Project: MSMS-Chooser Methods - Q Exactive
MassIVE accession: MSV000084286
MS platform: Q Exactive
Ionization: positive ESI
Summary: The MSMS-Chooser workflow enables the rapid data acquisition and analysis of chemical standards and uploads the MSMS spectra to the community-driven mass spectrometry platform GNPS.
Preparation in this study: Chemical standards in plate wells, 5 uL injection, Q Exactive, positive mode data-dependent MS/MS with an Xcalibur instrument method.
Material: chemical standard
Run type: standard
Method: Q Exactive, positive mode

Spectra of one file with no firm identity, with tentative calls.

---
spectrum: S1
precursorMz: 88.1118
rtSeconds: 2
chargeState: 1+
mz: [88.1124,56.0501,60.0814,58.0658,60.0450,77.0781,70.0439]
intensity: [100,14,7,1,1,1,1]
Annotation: Ion C5H14N+, likely [M+H]+ of C5H13N; structure open.

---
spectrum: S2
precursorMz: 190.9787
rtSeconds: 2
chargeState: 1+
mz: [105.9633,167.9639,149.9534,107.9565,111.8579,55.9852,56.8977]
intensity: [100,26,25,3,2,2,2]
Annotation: Reads as inorganic or metal-containing ion.

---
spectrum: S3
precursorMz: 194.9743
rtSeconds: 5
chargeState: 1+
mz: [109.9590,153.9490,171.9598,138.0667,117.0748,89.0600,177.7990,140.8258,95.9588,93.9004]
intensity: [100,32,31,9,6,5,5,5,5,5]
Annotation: Reads as inorganic or metal-containing ion.

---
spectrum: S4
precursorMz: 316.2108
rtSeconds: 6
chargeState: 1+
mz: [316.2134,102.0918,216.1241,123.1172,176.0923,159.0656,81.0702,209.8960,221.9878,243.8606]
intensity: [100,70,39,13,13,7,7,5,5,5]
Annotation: [M+H]+ of C16H29NO5; best candidate, uncertain: COC(=O)CCC(=O)OCCN1C(C)(C)CC(O)CC1(C)C. Class: Fatty Acyls.
Candidates for C16H29NO5 [M+H]+, with the chance of each: COC(=O)CCC(=O)OCCN1C(C)(C)CC(O)CC1(C)C (59%) | C=C(CC(=O)OC)OOCCN1C(C)(C)CC(O)CC1(C)C (7%) | COC(=O)CCC(=O)OCCN1C(C)(C)CCC(O)C1(C)C (5%) | none of these (29%)
Fragment ions: 81.0702: C6H9+ | 102.0918: C5H12NO+ | 123.1172: C9H15+ | 159.0656: C7H11O4+ | 176.0923: C7H14NO4+ | 216.1241: C10H18NO4+ | 316.2134: C16H30NO5+ (precursor)

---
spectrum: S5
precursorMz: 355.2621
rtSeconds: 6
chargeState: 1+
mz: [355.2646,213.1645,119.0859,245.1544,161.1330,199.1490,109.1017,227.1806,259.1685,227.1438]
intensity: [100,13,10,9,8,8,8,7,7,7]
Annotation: Ion formula probably C24H35O2+.
Candidates for C24H34O2 [M+H]+, with the chance of each: Mooloolabene A, CC1(C)CCCC2(C)C3CCC4(C)C(C=O)C(C=O)=CCC4C3=CCC12 (13%) | none of these (87%)
Fragment ions: 109.1017: C8H13+ | 119.0859: C9H11+ | 161.1330: C12H17+ | 199.1490: C15H19+ | 213.1645: C16H21+ | 227.1438: C16H19O+ | 227.1806: C17H23+ | 245.1544: C16H21O2+ | 355.2646: C24H35O2+ (precursor)

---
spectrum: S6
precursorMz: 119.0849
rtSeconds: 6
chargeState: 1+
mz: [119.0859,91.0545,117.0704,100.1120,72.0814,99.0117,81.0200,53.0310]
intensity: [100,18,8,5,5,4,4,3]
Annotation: Losses from the precursor: C2H4 to 91.0545. Low-mass fragments fit 117.0704 C9H9+, 91.0545 C7H7+. Possible markers: 91.0545 (benzyl or tropylium).

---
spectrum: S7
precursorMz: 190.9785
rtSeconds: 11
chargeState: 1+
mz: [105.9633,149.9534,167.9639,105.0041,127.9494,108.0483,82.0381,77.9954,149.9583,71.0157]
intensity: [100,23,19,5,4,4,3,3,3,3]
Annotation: Reads as inorganic or metal-containing ion.
